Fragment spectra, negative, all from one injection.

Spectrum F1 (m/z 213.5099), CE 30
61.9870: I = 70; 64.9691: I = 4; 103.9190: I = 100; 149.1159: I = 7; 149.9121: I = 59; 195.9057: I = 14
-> Reads as inorganic or metal-containing ion. Estimated probability 0.65. Retention time: 2.3 min.

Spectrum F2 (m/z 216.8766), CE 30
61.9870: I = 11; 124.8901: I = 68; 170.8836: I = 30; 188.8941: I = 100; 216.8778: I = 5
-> Reads as inorganic or metal-containing ion. Estimated probability 0.80. Retention time: 2.0 min.

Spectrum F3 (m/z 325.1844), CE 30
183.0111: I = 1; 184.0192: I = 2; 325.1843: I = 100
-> Tentatively 4-dodecan-2-ylbenzenesulfonic acid, CCCCCCCCCCC(C)c1ccc(S(=O)(=O)O)cc1 or a related isomer (C18H30O3S, [M-H]-). Class: Benzene and substituted derivatives. Estimated probability 0.52. Retention time: 1.3 min.
Chance of each structure for C18H30O3S [M-H]-: 4-dodecan-2-ylbenzenesulfonic acid, CCCCCCCCCCC(C)c1ccc(S(=O)(=O)O)cc1 (0.38); 4-dodecan-3-ylbenzenesulfonic acid, CCCCCCCCCC(CC)c1ccc(S(=O)(=O)O)cc1 (0.10); other (0.52)

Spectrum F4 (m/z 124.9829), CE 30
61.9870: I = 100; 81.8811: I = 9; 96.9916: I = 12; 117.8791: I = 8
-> Reads as inorganic or metal-containing ion. Estimated probability 0.65. Retention time: 6.2 min.

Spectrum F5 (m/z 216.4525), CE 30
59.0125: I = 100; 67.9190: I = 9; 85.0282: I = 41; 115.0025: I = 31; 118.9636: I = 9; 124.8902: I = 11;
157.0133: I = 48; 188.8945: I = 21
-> Not annotated. Retention time: 2.9 min.

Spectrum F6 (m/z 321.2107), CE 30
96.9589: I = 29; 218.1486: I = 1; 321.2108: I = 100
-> Ion C16H33O4S-, likely [M-H]- of C16H34O4S; structure open. A better scan would help confirm this. Estimated probability 0.70. Retention time: 1.0 min.
Chance of each structure for C16H34O4S [M-H]-: Hexadecyl sulfate, CCCCCCCCCCCCCCCCOS(=O)(=O)O (0.26); 2-hexyldecyl hydrogen sulfate, CCCCCCCCC(CCCCCC)COS(=O)(=O)O (0.04); hexadecan-2-yl hydrogen sulfate, CCCCCCCCCCCCCCC(C)OS(=O)(=O)O (0.04); 7-methylpentadecyl hydrogen sulfate, CCCCCCCCC(C)CCCCCCOS(=O)(=O)O (0.03); 2-methylpentadecan-6-yl hydrogen sulfate, CCCCCCCCCC(CCCC(C)C)OS(=O)(=O)O (0.03); other (0.60)

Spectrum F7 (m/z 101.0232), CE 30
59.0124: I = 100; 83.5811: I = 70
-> Mass differences fit C2H2O to 59.0124. Ion formula probably C4H5O3-. A better scan would help confirm this. Estimated probability 0.89. The spectrum may be mixed. Retention time: 5.6 min.

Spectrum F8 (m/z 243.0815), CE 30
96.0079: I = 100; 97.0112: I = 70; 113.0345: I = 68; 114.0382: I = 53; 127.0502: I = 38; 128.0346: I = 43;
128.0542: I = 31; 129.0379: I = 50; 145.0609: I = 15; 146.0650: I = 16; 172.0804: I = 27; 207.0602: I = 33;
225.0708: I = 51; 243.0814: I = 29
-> Mass differences fit H2O to 225.0708, 2 H2O to 207.0602, C5H7NO3 to 114.0382. Composition C9H12N3O5-; not identified further. What was isolated is the M+1 isotope of that ion. Retention time: 9.0 min.

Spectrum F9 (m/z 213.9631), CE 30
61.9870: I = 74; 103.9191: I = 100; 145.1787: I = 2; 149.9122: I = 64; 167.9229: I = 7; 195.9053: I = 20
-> Reads as inorganic or metal-containing ion. Estimated probability 0.65. Retention time: 3.0 min.

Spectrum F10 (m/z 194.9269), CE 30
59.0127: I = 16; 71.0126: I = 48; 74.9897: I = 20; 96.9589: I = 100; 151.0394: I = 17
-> Possibly a dimer of the ion at 96.9589. Retention time: 6.0 min.

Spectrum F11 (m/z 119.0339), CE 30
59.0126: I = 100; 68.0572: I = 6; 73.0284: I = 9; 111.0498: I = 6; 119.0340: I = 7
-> Mass differences fit C2H4O2 to 59.0126. Ion formula probably C4H7O4-. Estimated probability 0.75. Retention time: 5.4 min.

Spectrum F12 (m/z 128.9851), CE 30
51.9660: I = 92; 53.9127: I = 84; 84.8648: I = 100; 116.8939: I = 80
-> Reads as inorganic or metal-containing ion. Estimated probability 0.65. The spectrum may be mixed. Retention time: 6.9 min.

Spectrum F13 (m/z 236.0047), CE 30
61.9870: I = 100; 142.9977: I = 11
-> Low-mass fragments fit 142.9977 C5H3O5-. Formula candidates: C6H6NO9- 0.60; C7H10NO4S2- 0.40. Retention time: 4.9 min.

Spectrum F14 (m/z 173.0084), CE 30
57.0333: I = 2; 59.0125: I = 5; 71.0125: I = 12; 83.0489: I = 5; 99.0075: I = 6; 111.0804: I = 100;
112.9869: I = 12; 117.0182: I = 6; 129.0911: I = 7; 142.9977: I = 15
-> Composition C6H5O6-; not identified further. Some main peaks are unassigned, so the spectrum may be mixed. The spectrum may be mixed. Retention time: 1.5 min.

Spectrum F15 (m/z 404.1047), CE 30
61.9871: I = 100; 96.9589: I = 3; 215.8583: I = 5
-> Formula candidates: C16H24NO7P2- 0.34. Retention time: 8.9 min.

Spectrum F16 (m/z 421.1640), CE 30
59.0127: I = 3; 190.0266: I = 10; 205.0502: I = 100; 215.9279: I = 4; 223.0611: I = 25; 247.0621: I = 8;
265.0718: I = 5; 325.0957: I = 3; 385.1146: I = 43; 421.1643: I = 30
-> Formula candidates: C17H29N2O8S- 0.18. Retention time: 3.5 min.

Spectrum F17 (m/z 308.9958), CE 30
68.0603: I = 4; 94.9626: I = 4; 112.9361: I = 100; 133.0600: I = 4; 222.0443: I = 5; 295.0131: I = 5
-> Formula candidates: C7H9N4O6S2- 0.12. Retention time: 9.8 min.

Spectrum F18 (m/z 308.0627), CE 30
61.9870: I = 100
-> Formula candidates: C10H14NO10- 0.73. The spectrum may be mixed. Retention time: 1.4 min.

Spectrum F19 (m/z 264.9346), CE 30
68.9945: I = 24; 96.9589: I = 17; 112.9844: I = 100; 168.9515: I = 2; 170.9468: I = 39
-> Reads as inorganic or metal-containing ion. Estimated probability 0.80. Retention time: 1.3 min.

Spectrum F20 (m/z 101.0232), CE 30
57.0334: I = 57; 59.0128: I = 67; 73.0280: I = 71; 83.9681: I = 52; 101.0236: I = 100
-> Mass differences fit CO to 73.0280, C2H2O to 59.0128, CO2 to 57.0334. Ion formula probably C4H5O3-. A better scan would help confirm this. Estimated probability 0.89. The spectrum may be mixed. Retention time: 6.5 min.

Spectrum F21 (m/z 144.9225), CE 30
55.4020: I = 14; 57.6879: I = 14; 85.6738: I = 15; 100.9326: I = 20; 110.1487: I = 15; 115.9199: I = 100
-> Reads as inorganic or metal-containing ion. A better scan would help confirm this. Estimated probability 0.78. Retention time: 15.0 min.

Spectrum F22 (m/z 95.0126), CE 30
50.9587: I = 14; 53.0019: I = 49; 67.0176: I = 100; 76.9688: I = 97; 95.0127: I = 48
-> Mass differences fit CO to 67.0176, C2H2O to 53.0019. Ion C5H3O2-, likely [M-H]- of C5H4O2; structure open. Estimated probability 0.87. Retention time: 7.4 min.
Chance of each structure for C5H4O2 [M-H]-: 5-hydroxypent-2-en-4-ynal, O=CC=CC#CO (0.12); Furfural, O=Cc1ccco1 (0.09); 3-methylidenecyclopropene-1-carboxylic acid, C=C1C=C1C(=O)O (0.04); 3-hydroxy-4-methylidenecyclobut-2-en-1-one, C=C1C(=O)C=C1O (0.04); other (0.71)

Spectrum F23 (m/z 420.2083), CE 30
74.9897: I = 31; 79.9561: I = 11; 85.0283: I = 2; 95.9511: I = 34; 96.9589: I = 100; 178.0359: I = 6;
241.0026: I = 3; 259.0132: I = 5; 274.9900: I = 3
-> Formula candidates: C19H34NO7S- 0.21. The spectrum may be mixed. Retention time: 5.8 min.

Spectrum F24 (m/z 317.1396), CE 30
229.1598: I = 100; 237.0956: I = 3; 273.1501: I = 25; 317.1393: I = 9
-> Ion formula probably C18H21O5-. Estimated probability 0.79. Retention time: 0.9 min.

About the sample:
Source: Arabidopsis thaliana
MS platform: Thermo Q Exactive HF hybrid Orbitrap
Material: plant tissue
Method: HILIC amide, negative mode
Study: Arabidopsis Nit1 knockout metabolomics
